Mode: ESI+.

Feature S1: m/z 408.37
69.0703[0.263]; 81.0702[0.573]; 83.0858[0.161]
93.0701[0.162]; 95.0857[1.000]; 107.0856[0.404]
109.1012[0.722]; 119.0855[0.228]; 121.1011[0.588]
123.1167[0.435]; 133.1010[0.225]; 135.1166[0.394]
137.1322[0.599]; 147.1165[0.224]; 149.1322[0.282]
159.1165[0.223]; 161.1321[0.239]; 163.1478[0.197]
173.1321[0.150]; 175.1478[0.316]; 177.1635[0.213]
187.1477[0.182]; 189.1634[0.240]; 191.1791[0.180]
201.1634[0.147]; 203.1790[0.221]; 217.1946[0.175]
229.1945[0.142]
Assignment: Tentative composition C30H47+. The selected precursor is its M+1 isotope peak. It comes off at 484 s.

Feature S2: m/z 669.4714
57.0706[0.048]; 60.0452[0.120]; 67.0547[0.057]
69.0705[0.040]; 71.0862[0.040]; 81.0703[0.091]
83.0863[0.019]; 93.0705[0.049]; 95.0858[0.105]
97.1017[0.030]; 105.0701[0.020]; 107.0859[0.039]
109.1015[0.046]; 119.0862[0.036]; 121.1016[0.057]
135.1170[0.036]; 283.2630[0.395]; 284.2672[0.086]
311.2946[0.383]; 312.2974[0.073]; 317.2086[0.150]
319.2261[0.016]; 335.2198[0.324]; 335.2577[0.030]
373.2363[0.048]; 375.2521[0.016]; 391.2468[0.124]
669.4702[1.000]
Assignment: By mass alone: 119.0862 C9H11+, 109.1015 C8H13+, 107.0859 C8H11+, 105.0701 C8H9+, 97.1017 C7H13+, 95.0858 C7H11+, 93.0705 C7H9+, 81.0703 C6H9+, 71.0862 C5H11+, 69.0705 C5H9+, 67.0547 C5H7+. No formula scored well. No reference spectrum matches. It comes off at 485 s.

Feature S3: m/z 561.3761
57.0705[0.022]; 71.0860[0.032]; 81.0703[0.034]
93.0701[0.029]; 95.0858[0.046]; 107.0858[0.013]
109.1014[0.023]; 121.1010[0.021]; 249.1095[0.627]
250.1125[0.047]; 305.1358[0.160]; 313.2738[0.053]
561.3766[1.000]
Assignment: By mass alone: 95.0858 C7H11+, 81.0703 C6H9+, 71.0860 C5H11+. No formula scored well. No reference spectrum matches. It comes off at 486 s.

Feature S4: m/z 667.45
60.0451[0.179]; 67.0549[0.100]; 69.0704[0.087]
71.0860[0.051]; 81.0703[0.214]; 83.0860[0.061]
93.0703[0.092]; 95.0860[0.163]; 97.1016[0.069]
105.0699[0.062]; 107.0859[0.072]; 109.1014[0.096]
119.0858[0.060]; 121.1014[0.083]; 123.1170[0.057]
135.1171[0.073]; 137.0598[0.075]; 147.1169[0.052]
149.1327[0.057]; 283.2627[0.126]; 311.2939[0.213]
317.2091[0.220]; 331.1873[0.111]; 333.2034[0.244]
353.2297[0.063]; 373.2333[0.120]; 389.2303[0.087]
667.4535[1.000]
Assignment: By mass alone: 149.1327 C11H17+, 147.1169 C11H15+, 123.1170 C9H15+, 119.0858 C9H11+, 109.1014 C8H13+, 107.0859 C8H11+, 105.0699 C8H9+, 97.1016 C7H13+, 95.0860 C7H11+, 93.0703 C7H9+, 83.0860 C6H11+, 81.0703 C6H9+, 71.0860 C5H11+, 69.0704 C5H9+, 60.0451 C2H6NO+. No formula scored well. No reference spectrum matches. It comes off at 487 s.

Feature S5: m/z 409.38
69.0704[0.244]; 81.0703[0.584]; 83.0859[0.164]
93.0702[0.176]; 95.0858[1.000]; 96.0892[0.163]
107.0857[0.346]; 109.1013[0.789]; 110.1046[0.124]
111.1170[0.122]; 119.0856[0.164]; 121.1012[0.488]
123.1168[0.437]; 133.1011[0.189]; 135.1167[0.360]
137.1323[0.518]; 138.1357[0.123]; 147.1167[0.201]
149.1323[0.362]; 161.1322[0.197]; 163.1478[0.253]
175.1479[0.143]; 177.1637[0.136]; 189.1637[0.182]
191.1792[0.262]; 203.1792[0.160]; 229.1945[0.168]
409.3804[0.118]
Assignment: By mass alone: 163.1478 C12H19+, 161.1322 C12H17+, 149.1323 C11H17+, 147.1167 C11H15+, 137.1323 C10H17+, 123.1168 C9H15+, 119.0856 C9H11+, 111.1170 C8H15+, 109.1013 C8H13+, 107.0857 C8H11+, 95.0858 C7H11+, 93.0702 C7H9+, 83.0859 C6H11+, 81.0703 C6H9+, 69.0704 C5H9+. No formula scored well. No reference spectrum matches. It comes off at 487 s.

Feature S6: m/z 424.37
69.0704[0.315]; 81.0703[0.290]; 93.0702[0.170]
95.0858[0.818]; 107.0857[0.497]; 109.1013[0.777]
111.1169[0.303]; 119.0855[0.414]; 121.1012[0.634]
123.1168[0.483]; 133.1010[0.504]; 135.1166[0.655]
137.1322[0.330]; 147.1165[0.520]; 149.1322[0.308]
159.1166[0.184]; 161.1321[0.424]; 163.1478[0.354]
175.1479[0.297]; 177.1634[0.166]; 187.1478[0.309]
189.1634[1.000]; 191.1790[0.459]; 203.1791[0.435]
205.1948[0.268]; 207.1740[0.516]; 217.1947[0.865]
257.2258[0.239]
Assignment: By mass alone: 163.1478 C12H19+, 161.1321 C12H17+, 159.1166 C12H15+, 149.1322 C11H17+, 147.1165 C11H15+, 137.1322 C10H17+, 123.1168 C9H15+, 119.0855 C9H11+, 111.1169 C8H15+, 109.1013 C8H13+, 107.0857 C8H11+, 95.0858 C7H11+, 93.0702 C7H9+, 81.0703 C6H9+, 69.0704 C5H9+. No formula scored well. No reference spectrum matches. It comes off at 487 s.

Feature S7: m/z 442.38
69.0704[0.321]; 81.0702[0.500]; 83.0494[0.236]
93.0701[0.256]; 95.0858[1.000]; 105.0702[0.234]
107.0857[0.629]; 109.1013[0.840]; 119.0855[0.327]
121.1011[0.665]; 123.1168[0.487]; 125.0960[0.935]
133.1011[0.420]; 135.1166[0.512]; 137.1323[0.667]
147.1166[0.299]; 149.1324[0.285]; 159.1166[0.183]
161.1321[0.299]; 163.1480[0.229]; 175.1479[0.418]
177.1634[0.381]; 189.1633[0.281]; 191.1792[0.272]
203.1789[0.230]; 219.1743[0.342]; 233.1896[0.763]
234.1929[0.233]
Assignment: By mass alone: 163.1480 C12H19+, 161.1321 C12H17+, 159.1166 C12H15+, 149.1324 C11H17+, 147.1166 C11H15+, 137.1323 C10H17+, 125.0960 C8H13O+, 123.1168 C9H15+, 119.0855 C9H11+, 109.1013 C8H13+, 107.0857 C8H11+, 105.0702 C8H9+, 95.0858 C7H11+, 93.0701 C7H9+, 83.0494 C5H7O+, 81.0702 C6H9+, 69.0704 C5H9+. No formula scored well. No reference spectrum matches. It comes off at 487 s.

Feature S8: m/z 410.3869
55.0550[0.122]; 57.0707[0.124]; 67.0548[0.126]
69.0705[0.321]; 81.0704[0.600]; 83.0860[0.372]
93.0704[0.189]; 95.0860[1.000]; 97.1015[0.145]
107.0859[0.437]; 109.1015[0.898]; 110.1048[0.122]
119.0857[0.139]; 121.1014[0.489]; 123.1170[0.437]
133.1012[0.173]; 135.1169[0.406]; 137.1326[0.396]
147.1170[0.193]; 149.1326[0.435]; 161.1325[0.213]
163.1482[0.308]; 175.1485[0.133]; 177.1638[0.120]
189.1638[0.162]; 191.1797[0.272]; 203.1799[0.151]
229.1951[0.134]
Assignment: C30H49+; most likely C30H50O as [M+H-H2O]+. No structure assigned. The selected precursor is its M+1 isotope peak. It comes off at 488 s.

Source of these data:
Species: Euphorbiaceae
MS platform: Q-Exactive Plus
Preparation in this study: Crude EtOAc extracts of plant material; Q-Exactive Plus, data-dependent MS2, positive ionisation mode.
Extract: ethyl acetate
Material: plant crude extract
Setting: New Caledonia
Method: Q-Exactive Plus, ddMS2, positive mode
Title: New Caledonian Euphorbiaceae part1
Repository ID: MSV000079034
